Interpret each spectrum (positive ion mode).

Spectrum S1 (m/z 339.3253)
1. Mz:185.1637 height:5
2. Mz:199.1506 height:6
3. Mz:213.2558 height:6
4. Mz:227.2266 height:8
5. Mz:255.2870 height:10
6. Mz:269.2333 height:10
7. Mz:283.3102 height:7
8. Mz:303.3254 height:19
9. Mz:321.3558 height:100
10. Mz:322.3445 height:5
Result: Best ion formula, uncertain: C22H43O2+. Much of the strong signal is not assigned to this ion. It comes off at 45.3 min.

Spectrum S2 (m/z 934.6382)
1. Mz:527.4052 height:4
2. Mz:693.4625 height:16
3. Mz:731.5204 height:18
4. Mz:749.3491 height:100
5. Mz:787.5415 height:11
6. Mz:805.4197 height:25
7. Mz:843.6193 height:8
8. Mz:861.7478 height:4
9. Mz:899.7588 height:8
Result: Best ion formula, uncertain: C56H88NO10+. This scan alone may not settle the call. Much of the strong signal is not assigned to this ion. It comes off at 45.3 min.

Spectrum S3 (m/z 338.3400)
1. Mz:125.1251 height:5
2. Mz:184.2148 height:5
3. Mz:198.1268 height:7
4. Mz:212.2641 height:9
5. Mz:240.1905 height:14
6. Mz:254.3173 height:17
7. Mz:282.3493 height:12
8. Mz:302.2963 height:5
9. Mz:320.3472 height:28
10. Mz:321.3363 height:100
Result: Best ion formula, uncertain: C22H44NO+. (p = 0.68). It comes off at 45.4 min.

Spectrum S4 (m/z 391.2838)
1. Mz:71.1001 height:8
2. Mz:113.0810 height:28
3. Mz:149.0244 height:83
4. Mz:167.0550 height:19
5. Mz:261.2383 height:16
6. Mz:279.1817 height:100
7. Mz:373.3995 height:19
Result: Best ion formula, uncertain: C24H39O4+. Much of the strong signal is not assigned to this ion. It comes off at 45.4 min.

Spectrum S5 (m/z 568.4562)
1. Mz:123.1165 height:23 ann:C9H15+
2. Mz:311.2935 height:9 ann:C20H39O2+
3. Mz:328.3198 height:4 ann:C20H42NO2+
4. Mz:368.3509 height:100 ann:C23H46NO2+
5. Mz:394.3667 height:5 ann:C25H48NO2+ loss of C8H14O4
6. Mz:568.4546 height:34 ann:precursor
Result: Likely formula C33H61NO6 ([M+H]+, ion C33H62NO6+). (p = 0.82). It comes off at 45.5 min.
Candidates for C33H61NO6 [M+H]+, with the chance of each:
CCCCCCCCCCCCCCCCCC(=O)OCCN1C(C)(C)CC(OC(=O)CCC(=O)O)CC1(C)C (in silico), p=0.21
not listed, p=0.79

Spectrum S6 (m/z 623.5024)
1. Mz:337.2758 height:21
2. Mz:339.2658 height:100 ann:C24H35O+
3. Mz:503.4233 height:11 ann:C36H55O+ loss of C5H12O3
4. Mz:567.4727 height:6 ann:C38H63O3+ loss of C3H4O
5. Mz:605.4760 height:19
6. Mz:606.6017 height:4
Result: Best ion formula, uncertain: C41H67O4+. (p = 0.65). It comes off at 45.6 min.

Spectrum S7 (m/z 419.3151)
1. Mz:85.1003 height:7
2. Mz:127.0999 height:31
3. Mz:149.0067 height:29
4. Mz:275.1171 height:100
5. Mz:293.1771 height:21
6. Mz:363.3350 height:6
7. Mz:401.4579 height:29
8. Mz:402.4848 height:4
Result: The ion is C26H43O4+. This scan alone may not settle the call. Much of the strong signal is not assigned to this ion. It comes off at 45.6 min.

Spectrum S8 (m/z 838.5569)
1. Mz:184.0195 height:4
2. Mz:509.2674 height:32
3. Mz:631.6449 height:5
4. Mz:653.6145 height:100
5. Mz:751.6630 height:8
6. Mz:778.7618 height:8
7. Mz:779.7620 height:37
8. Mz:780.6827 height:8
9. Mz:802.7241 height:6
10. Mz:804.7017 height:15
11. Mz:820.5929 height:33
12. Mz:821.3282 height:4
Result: Best ion formula, uncertain: C46H81NO10P+. It comes off at 45.6 min.

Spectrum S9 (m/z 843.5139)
1. Mz:120.9657 height:62
2. Mz:184.0726 height:10
3. Mz:195.0021 height:12 ann:C3H9NaO6P+
4. Mz:219.1733 height:5 ann:C15H23O+
5. Mz:227.1996 height:9 ann:C14H27O2+
6. Mz:283.0182 height:6
7. Mz:339.2882 height:100
8. Mz:361.2701 height:12
9. Mz:385.2725 height:72
10. Mz:407.2541 height:91
11. Mz:459.2462 height:58
12. Mz:487.2188 height:5 ann:C25H37NaO6P+
13. Mz:505.2305 height:95
Result: Likely formula C46H77O10P ([M+Na]+, ion C46H77NaO10P+). Class: Glycerophospholipids. (p = 0.87). It comes off at 45.8 min.

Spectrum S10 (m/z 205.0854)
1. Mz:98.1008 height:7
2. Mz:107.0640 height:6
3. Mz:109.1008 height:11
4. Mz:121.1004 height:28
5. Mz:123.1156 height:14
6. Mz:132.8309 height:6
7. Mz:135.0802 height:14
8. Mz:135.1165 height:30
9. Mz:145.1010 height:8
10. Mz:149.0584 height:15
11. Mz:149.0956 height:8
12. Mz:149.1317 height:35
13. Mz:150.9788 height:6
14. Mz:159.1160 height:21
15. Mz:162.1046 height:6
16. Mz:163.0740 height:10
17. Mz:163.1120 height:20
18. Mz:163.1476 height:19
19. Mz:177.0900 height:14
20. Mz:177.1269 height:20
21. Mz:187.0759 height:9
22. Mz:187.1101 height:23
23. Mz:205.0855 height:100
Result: The ion is C12H13O3+. This scan alone may not settle the call. It comes off at 45.8 min.

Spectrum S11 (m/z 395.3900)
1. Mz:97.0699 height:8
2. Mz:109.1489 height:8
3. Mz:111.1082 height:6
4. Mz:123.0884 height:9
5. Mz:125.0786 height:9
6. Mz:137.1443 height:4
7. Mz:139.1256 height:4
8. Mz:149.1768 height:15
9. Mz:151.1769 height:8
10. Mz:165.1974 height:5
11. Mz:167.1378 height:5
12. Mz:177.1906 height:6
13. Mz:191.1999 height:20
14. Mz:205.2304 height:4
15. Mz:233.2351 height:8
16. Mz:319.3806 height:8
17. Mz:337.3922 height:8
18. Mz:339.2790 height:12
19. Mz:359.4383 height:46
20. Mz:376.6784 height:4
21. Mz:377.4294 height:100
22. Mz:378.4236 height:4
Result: The ion is C26H51O2+. This scan alone may not settle the call. Much of the strong signal is not assigned to this ion. It comes off at 45.9 min.

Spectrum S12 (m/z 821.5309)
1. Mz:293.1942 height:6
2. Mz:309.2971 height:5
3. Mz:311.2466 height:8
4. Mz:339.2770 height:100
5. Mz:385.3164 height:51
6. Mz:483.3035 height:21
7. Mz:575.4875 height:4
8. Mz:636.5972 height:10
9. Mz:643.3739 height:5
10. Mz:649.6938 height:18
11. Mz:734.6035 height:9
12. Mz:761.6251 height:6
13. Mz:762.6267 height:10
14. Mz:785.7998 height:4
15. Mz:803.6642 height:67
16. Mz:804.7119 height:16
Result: The ion is C46H78O10P+. This scan alone may not settle the call. Much of the strong signal is not assigned to this ion. It comes off at 46.0 min.

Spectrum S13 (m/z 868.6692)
1. Mz:227.1959 height:73
2. Mz:255.2105 height:100 ann:C19H27+
3. Mz:387.3564 height:5
4. Mz:850.7179 height:6
5. Mz:851.7289 height:6
Result: Likely formula C46H90O13 ([M+NH4]+, ion C46H94NO13+). Class: Glycerolipids. This scan alone may not settle the call. (p = 0.87). It comes off at 46.1 min.
Candidates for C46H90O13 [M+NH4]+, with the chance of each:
CCCCCCCCCCCCCC(=O)OCCOCCOCCOCCOCCOCCOCCOCCOCCOCCOC(=O)CCCCCCCCCCC (in silico), p=0.18
not listed, p=0.82

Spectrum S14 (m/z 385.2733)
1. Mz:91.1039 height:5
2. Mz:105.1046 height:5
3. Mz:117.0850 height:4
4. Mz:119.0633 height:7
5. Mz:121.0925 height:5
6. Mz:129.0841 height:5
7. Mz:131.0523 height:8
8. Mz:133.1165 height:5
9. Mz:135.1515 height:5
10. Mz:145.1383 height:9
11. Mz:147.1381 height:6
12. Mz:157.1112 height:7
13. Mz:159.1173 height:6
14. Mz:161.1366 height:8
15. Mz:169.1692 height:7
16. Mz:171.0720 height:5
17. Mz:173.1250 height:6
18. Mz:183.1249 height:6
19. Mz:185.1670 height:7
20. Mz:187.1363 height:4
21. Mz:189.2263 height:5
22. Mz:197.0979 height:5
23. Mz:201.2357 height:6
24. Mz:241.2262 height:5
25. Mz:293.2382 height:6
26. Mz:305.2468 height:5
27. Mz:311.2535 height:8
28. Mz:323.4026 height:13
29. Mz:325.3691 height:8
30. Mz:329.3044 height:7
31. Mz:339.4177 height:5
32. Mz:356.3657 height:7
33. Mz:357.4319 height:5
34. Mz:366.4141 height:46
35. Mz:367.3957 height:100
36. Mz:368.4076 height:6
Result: The ion is C25H37O3+. This scan alone may not settle the call. It comes off at 46.2 min.

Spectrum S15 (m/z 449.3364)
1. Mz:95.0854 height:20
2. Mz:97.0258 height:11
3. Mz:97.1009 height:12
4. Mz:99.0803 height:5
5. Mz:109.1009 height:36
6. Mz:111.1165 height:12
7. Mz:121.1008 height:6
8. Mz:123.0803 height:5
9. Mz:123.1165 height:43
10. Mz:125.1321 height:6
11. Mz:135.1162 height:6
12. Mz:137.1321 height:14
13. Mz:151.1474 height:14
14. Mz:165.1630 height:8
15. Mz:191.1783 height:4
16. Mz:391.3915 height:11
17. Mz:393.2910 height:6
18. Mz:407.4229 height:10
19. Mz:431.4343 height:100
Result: Fragments with one fitting formula: 151.1474 C11H19+, 137.1321 C10H17+, 135.1162 C10H15+, 125.1321 C9H17+, 123.1165 C9H15+, 121.1008 C9H13+, 111.1165 C8H15+, 109.1009 C8H13+, 97.1009 C7H13+, 95.0854 C7H11+. Formula: undetermined. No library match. It comes off at 46.2 min.

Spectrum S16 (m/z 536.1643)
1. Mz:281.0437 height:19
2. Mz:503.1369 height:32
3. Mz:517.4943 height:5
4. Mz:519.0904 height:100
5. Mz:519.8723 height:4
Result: Reads as siloxane background ion. This scan alone may not settle the call. (p = 0.93). It comes off at 46.3 min.

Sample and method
Sample origin: Homo sapiens
Acquired on: LTQ Orbitrap Velos
Preparation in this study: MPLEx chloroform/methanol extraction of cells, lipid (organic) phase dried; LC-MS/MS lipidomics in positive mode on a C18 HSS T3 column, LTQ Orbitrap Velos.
Sample metadata: material: primary lung fibroblasts; time: 48 h; treatment: mock infection (control); method: lipidomics LC-MS/MS, HSST3 column, positive mode
Study: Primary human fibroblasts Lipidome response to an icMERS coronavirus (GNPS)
